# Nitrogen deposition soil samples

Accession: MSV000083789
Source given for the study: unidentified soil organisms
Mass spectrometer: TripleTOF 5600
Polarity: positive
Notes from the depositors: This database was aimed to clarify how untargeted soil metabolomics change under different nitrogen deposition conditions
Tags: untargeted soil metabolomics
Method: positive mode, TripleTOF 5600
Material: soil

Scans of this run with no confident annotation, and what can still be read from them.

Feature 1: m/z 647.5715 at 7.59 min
> 50 %:
324.2912 [C20H38NO2+]
15–50 %:
307.2658 [C20H35O2+] 320.2558 [C20H34NO2+] 321.2553 349.2915 [C26H37+]
≤ 15 %:
131.0836 149.0237 [C8H5O3+] 289.2537 [C20H33O+] 319.2156 339.1843
Tentative composition C40H75N2O4+. A better scan would help confirm this.

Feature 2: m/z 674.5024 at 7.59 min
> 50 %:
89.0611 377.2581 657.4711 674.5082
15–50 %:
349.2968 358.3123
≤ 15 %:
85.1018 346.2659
Tentative formulas, best first: C40H68NO7+ (100% of fragment height). Low-mass fragments fit 89.0611 C4H9O2+. Commonly read as 89.0611 (polyethylene glycol unit), though other structures fit.

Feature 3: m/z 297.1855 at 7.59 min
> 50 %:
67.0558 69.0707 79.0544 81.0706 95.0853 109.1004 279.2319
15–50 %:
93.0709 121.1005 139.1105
Low-mass fragments fit 93.0709 C7H9+, 81.0706 C6H9+, 79.0544 C6H7+, 69.0707 C5H9+, 67.0558 C5H7+.

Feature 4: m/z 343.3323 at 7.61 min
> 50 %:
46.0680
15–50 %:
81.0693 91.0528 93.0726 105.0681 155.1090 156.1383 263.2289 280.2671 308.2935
Mass differences fit H2O + NH3 to 308.2935.

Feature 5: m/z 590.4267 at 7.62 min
> 50 %:
573.3969 [C31H57O9+ (loss of NH3)] 590.4278 [C31H60NO9+ precursor]
15–50 %:
89.0609 133.0872 291.2329 [C19H31O2+]
≤ 15 %:
121.0657 [C8H9O+] 247.2049 [C17H27O+] 373.1886 529.3696 [C29H53O8+ (loss of C2H7NO)] 573.2979
Ion C31H60NO9+, likely [M+NH4]+ of C31H56O9; structure open.
Possible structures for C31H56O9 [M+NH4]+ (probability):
- CCCCCCC(C)(C)c1ccc(OCCOCCOCCOCCOCCOCCOCCOCCO)cc1 (0.19)
- CCCCCCCCCc1ccc(OCCOCCOCCOCCOCCOCCOCCOCCO)cc1 (0.18)
- none of these (0.63)

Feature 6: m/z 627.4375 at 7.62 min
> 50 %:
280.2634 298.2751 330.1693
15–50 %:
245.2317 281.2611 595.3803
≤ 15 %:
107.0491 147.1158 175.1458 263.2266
Not annotated.

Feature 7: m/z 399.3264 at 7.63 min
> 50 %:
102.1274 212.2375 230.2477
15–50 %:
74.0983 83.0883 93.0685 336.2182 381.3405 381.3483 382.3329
Tentative composition C27H43O2+. A better scan would help confirm this. Much of the strong signal is not assigned to this ion.

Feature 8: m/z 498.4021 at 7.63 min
> 50 %:
481.3727 [C25H53O8+ (loss of NH3)]
15–50 %:
89.0609 [C4H9O2+] 133.0858 [C6H13O3+] 327.2063
≤ 15 %:
71.0909 85.1028 [C6H13+] 155.1762 177.1140 [C8H17O4+] 199.2060 [C13H27O+] 283.1759 [C12H27O7+]
Tentatively CCCCCCCCCCCOCCOCCOCCOCCOCCOCCOCCO or a related isomer (C25H52O8, [M+NH4]+). Class: Organooxygen compounds.
Possible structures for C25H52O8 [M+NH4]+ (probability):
- CCCCCCCCCCCOCCOCCOCCOCCOCCOCCOCCO (0.53)
- none of these (0.47)

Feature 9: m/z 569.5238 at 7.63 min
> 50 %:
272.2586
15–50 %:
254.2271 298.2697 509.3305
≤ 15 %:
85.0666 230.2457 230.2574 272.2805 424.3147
Tentative formulas, best first: C34H69N2O4+ (38% of fragment height).

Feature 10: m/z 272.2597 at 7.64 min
> 50 %:
230.2502 [C14H32NO+ (loss of C2H2O)]
15–50 %:
212.2396 [C14H30N+ (loss of C2H4O2)] 272.2563 [C16H34NO2+ precursor]
≤ 15 %:
43.0585 57.0705 [C4H9+] 71.0875 87.0463 212.2526 254.2525
Tentatively N-dodecyl-N-(2-hydroxyethyl)acetamide, CCCCCCCCCCCCN(CCO)C(C)=O or a related isomer (C16H33NO2, [M+H]+). Class: Carboxylic acids and derivatives.
Possible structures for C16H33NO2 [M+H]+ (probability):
- N-dodecyl-N-(2-hydroxyethyl)acetamide, CCCCCCCCCCCCN(CCO)C(C)=O (0.67)
- none of these (0.33)

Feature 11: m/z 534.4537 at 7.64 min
> 50 %:
534.4520 [C33H60NO4+ precursor]
15–50 %:
219.1755 [C15H23O+] 256.2638 [C16H34NO+]
≤ 15 %:
147.1197 161.1318 [C12H17+] 173.0802 [C8H13O4+] 203.1564 205.1261 274.2640 376.2613
Tentative composition C33H60NO4+.
Possible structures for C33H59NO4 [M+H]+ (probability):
- CCCCCCCCCCCCN(CCO)CCOC(=O)CCc1cc(C(C)(C)C)c(O)c(C(C)(C)C)c1 (in silico) (0.15)
- none of these (0.85)

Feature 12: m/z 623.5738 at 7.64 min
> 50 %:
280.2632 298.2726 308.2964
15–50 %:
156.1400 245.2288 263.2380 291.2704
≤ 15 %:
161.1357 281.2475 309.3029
Tentative formulas, best first: C38H75N2O4+ (84% of fragment height). Low-mass fragments fit 156.1400 C9H18NO+.

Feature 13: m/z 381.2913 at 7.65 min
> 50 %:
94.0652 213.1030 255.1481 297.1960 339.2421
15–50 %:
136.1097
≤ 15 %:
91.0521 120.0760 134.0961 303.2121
Tentative formulas, best first: C25H37N2O+ (80% of fragment height). Top candidate: [M+H]+ of C25H36N2O. Under C25H37N2O+: fragment formulas: 339.2421 C22H31N2O+, 303.2121 C23H27+, 297.1960 C19H25N2O+, 255.1481 C16H19N2O+, 213.1030 C13H13N2O+, 134.0961 C9H12N+, 94.0652 C6H8N+. Mass differences fit C3H6 to 339.2421.

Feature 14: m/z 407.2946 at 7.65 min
> 50 %:
71.0862 [C5H11+] 171.0800 [C12H11O+] 293.1909 [C21H25O+ (loss of C7H14O)] 407.2940 [C28H39O2+ precursor]
15–50 %:
105.0708 [C8H9+] 121.0645 [C8H9O+] 159.1162 [C12H15+] 209.0983 [C15H13O+ (loss of C13H26O)] 237.1251 249.1296 [C18H17O+ (loss of C10H22O)]
Tentative composition C28H39O2+.
Possible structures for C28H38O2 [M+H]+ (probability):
- CC(=O)C1(Cc2ccccc2)CCC2C3CC=C4CC(O)CCC4(C)C3CCC21C (0.05)
- CC12CCC(O)CC1=CCC1C2CCC2(C)C(C(=O)C=CC3=CCCC=C3)CCC12 (0.03)
- CC12CCC(O)CC1=CCC1C2CCC2(C)C(C(=O)CCc3ccccc3)CCC12 (0.03)
- none of these (0.89)

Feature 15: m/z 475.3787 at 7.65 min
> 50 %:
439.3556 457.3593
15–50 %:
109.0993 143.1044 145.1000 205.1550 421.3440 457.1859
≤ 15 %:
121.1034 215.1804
Ion formula C30H51O4+; adduct and structure open.
